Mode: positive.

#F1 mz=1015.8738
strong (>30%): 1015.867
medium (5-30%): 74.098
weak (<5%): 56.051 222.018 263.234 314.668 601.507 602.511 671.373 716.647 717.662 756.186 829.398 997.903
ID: Best ion formula, uncertain: C65H116NaO6+. Another ion of the same compound would help confirm this. Eluted at 706 s.

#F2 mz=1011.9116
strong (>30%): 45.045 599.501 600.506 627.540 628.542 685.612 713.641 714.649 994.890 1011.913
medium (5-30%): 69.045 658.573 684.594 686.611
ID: Best ion formula, uncertain: C65H120NO6+. Class: Glycerolipids. What was isolated is the M+1 isotope of that ion. Estimated probability 0.89. Eluted at 703 s.

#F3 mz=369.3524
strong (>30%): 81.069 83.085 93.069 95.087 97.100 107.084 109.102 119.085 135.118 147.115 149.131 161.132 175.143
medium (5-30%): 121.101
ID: Best ion formula, uncertain: C27H45+. This spectrum alone may not be enough to confirm it. Eluted at 708 s.

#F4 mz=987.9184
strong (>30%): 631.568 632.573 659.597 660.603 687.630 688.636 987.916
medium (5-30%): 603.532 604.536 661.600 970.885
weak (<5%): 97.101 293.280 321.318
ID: Best ion formula, uncertain: C63H120NO6+. Eluted at 712 s.

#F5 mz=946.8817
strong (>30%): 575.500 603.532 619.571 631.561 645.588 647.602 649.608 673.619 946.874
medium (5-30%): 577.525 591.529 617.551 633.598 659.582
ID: Ion formula C60H116NO6+; adduct and structure open. Eluted at 710 s.

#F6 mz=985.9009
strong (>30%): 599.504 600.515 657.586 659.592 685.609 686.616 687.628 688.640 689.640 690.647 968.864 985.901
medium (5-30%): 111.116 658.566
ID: Ion formula C63H118NO6+; adduct and structure open. What was isolated is the M+1 isotope of that ion. Eluted at 711 s.

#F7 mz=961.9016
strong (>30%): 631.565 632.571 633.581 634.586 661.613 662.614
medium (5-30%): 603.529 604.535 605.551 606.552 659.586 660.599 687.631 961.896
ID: Ion formula C61H118NO6+; adduct and structure open. Class: Glycerolipids. What was isolated is the M+1 isotope of that ion. Estimated probability 0.98. Eluted at 714 s.

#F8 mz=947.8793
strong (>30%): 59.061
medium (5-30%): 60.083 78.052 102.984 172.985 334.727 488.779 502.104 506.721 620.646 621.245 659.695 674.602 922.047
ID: Best ion formula, uncertain: C60H116NO6+. What was isolated is the M+1 isotope of that ion. Eluted at 706 s.

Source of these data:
Organism or sample type: Arabidopsis thaliana
Genotype: transgenic line 133 (introduced gene)
Method: Q-TOF positive MS/MS
Study: Metabolomics Workbench ST000320 - GNPS - Single treatment gene impact on Arabidopsis metabolites
Repository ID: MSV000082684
